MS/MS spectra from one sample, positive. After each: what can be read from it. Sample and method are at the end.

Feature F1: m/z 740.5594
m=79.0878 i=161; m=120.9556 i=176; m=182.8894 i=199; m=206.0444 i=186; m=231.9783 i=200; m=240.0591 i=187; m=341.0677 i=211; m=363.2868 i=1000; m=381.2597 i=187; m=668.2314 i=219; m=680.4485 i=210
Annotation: Best ion formula, uncertain: C42H79NO7P+.

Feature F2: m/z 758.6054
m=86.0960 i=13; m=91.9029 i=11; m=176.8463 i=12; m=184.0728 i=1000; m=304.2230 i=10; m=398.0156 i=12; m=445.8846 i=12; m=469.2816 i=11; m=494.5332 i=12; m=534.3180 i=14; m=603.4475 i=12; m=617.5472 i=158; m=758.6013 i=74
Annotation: Best ion formula, uncertain: C43H85NO7P+. Likely class: Glycerophospholipids.
Peaks: 184.0728 C5H15NO4P+; 617.5472 C40H73O4+; 758.6013 C43H85NO7P+ precursor

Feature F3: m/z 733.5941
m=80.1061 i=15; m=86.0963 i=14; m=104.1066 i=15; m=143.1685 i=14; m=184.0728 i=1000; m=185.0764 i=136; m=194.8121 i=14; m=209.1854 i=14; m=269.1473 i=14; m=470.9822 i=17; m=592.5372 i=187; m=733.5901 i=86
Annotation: Probably PC O-33:1, C41H82NO7P, as [M+H]+. What was isolated is the M+1 isotope of that ion.

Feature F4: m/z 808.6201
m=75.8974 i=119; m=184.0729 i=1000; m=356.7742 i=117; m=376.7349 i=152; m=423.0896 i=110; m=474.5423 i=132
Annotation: Best ion formula, uncertain: C47H87NO7P+. Likely class: Glycerophospholipids.
Peaks: 184.0729 C5H15NO4P+

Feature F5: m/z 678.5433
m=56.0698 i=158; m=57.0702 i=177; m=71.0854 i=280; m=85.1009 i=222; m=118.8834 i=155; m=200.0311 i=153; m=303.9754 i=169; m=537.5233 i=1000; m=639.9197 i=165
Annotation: C37H77NO7P+; most likely C37H76NO7P as [M+H]+. No structure assigned. Likely class: Glycerophospholipids.
Peaks: 57.0702 C4H9+; 71.0854 C5H11+; 85.1009 C6H13+; 200.0311 C4H11NO6P+; 537.5233 C35H69O3+

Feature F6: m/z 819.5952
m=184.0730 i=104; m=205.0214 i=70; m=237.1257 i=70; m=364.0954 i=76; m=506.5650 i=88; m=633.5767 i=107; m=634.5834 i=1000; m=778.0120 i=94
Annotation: Ion formula C44H85NO10P+; adduct and structure open. What was isolated is the M+1 isotope of that ion.

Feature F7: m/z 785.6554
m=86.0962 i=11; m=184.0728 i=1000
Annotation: Probably SM 40:2;O2, C45H89N2O6P, as [M+H]+.
Peaks: 184.0728 C5H15NO4P+

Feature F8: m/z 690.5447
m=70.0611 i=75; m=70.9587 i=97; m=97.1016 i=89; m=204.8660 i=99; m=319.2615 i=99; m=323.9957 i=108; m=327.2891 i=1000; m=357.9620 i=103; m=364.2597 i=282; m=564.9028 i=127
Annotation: Best ion formula, uncertain: C38H77NO7P+. Likely class: Glycerophospholipids.
Peaks: 97.1016 C7H13+; 319.2615 C21H35O2+; 327.2891 C20H39O3+; 364.2597 C18H39NO4P+

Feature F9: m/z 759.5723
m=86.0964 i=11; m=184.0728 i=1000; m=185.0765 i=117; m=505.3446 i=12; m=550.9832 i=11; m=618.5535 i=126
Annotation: Ion formula C42H81NO8P+; adduct and structure open. Likely class: Glycerophospholipids. What was isolated is the M+1 isotope of that ion.

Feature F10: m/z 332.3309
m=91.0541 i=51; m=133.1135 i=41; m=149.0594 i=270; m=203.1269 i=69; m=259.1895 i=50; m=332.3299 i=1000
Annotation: Best ion formula, uncertain: C23H42N+.

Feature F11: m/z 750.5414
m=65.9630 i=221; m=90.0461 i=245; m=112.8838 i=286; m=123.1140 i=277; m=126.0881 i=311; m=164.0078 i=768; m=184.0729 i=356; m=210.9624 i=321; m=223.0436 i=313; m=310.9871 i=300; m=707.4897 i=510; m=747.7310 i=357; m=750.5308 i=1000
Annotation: Probably PE O-36:3, C41H78NO7P, as [M+Na]+.
Peaks: 126.0881 C5H13NNaO+; 164.0078 C2H8NNaO4P+; 750.5308 C41H78NNaO7P+ precursor

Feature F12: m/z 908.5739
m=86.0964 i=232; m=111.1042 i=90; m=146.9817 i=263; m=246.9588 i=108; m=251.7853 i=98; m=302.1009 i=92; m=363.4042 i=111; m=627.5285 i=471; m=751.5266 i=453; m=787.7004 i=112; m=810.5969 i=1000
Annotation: Precursor loses H3PO4 to 810.5969.

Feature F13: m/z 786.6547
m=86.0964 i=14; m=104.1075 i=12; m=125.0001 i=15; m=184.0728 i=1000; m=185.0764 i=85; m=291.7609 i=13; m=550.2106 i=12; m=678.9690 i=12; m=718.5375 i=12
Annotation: Probably SM 40:2;O2, C45H89N2O6P, as [M+H]+. What was isolated is the M+1 isotope of that ion.

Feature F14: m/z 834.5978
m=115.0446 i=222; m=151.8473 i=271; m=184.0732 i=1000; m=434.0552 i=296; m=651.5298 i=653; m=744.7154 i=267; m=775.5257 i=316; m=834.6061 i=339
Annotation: C48H85NO8P+; most likely C48H84NO8P as [M+H]+. No structure assigned.
Peaks: 184.0732 C5H15NO4P+; 775.5257 C45H76O8P+ (C3H9N lost); 834.6061 C48H85NO8P+ precursor

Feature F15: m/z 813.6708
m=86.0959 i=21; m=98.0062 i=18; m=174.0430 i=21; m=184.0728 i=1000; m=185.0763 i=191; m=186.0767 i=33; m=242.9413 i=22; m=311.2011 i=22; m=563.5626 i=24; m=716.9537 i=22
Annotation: Tentatively the lipid SM 42:3;O2 (C47H91N2O6P, [M+H]+). What was isolated is the M+2 isotope of that ion.

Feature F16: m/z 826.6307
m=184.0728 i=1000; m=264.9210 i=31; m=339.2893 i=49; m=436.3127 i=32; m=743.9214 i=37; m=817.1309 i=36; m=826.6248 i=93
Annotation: Best ion formula, uncertain: C47H89NO8P+. Likely class: Glycerophospholipids.
Peaks: 184.0728 C5H15NO4P+; 339.2893 C21H39O3+; 826.6248 C47H89NO8P+ precursor

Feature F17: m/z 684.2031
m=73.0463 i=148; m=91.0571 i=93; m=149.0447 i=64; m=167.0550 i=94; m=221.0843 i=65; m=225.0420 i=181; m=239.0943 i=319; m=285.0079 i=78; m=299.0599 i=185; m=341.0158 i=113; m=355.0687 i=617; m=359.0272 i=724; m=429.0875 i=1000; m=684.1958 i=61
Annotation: Reads as siloxane background ion.

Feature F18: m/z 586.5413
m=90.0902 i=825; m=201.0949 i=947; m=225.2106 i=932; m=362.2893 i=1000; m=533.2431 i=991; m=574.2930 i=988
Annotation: Best ion formula, uncertain: C35H72NO5+. Much of the strong signal is not assigned to this ion.

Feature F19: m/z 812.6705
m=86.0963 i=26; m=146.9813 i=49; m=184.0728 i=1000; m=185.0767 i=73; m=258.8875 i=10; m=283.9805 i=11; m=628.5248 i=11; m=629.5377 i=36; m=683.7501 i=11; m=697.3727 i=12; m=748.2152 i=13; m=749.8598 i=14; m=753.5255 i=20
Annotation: Probably SM 42:3;O2, C47H91N2O6P, as [M+H]+. What was isolated is the M+1 isotope of that ion.

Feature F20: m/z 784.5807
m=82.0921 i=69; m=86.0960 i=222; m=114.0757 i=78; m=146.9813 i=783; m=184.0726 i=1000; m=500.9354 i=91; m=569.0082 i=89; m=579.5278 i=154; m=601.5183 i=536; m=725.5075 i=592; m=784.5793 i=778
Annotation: Best ion formula, uncertain: C42H84NNaO8P+. Likely class: Glycerophospholipids.
Peaks: 86.0960 C5H12N+; 146.9813 C2H5NaO4P+; 579.5278 C35H72NaO4+; 601.5183 C39H69O4+; 725.5075 C39H75NaO8P+ (C3H9N lost); 784.5793 C42H84NNaO8P+ precursor

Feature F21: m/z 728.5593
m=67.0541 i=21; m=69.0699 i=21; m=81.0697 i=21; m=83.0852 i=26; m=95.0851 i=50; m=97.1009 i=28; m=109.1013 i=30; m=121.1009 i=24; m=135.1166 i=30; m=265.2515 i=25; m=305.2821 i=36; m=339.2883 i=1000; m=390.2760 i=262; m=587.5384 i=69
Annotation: Tentatively the lipid PE O-36:3 (C41H78NO7P, [M+H]+).
Peaks: 95.0851 C7H11+; 339.2883 C21H39O3+; 390.2760 C20H41NO4P+; 587.5384 C39H71O3+

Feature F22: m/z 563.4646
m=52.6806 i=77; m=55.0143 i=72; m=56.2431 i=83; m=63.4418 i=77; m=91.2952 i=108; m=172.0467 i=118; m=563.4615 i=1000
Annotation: Ion formula C33H64NaO5+; adduct and structure open. Another ion of the same compound would help confirm this.

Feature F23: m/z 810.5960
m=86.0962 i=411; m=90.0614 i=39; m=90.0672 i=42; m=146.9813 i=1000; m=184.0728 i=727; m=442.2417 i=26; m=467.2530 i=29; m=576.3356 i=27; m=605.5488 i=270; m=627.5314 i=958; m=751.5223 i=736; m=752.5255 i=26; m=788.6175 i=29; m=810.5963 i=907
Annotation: Best ion formula, uncertain: C44H86NNaO8P+. A better scan would help confirm this.
Peaks: 86.0962 C5H12N+; 146.9813 C2H5NaO4P+; 605.5488 C39H73O4+; 751.5223 C41H77NaO8P+ (C3H9N lost); 810.5963 C44H86NNaO8P+ precursor

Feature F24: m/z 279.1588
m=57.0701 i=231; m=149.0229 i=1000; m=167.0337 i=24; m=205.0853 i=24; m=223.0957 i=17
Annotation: Tentatively Dibutyl phthalate, CCCCOC(=O)c1ccccc1C(=O)OCCCC or a related isomer (C16H22O4, [M+H]+). Likely class: Benzene and substituted derivatives.
Peaks: 57.0701 C4H9+; 149.0229 C8H5O3+
Chance of each structure for C16H22O4 [M+H]+: Dibutyl phthalate, CCCCOC(=O)c1ccccc1C(=O)OCCCC: 0.52; Diisobutyl phthalate, CC(C)COC(=O)c1ccccc1C(=O)OCC(C)C: 0.15; none of these: 0.33

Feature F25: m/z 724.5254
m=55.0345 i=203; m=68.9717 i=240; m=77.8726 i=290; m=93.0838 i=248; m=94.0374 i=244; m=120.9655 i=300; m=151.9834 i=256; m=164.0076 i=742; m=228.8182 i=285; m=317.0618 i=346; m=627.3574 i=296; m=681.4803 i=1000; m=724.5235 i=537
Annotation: Probably PE O-34:2, C39H76NO7P, as [M+Na]+.

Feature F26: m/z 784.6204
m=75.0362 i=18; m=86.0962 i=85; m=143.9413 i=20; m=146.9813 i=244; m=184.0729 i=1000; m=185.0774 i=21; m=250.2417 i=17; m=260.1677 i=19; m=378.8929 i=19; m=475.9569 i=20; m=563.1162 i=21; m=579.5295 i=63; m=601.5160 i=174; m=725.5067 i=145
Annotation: Best ion formula, uncertain: C45H87NO7P+.
Peaks: 86.0962 C5H12N+; 184.0729 C5H15NO4P+; 601.5160 C39H69O4+

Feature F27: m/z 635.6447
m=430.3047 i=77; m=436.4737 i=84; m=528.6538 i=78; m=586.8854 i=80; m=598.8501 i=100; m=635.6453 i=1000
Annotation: Reads as inorganic or metal-containing ion.

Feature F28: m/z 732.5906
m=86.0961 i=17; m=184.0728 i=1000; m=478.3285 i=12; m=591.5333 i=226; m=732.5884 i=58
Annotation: C41H83NO7P+; most likely C41H82NO7P as [M+H]+. No structure assigned. Likely class: Glycerophospholipids.
Peaks: 184.0728 C5H15NO4P+; 591.5333 C38H71O4+; 732.5884 C41H83NO7P+ precursor

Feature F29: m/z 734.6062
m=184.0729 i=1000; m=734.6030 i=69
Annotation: Lipid PC O-33:0 (C41H84NO7P, [M+H]+); chains and positions are not fixed. A better scan would help confirm this.
Peaks: 184.0729 C5H15NO4P+; 734.6030 C41H85NO7P+ precursor

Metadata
Sample origin: Homo sapiens
Mass spectrometer: Thermo Q Exactive Orbitrap
Study design: Lipidomics of CWR22res prostate cancer cells comparing empty-vector control with THEM6 overexpression. Part of a study of how THEM6 shapes lipid remodelling, especially ether lipids, in castration-resistant prostate cancer. Each line was run in three biological replicates with three injection sets.
Extract: butanol-methanol 1:1
Material: prostate cancer cells
Strain: CWR22res
Genotype: THEM6 overexpression
Sample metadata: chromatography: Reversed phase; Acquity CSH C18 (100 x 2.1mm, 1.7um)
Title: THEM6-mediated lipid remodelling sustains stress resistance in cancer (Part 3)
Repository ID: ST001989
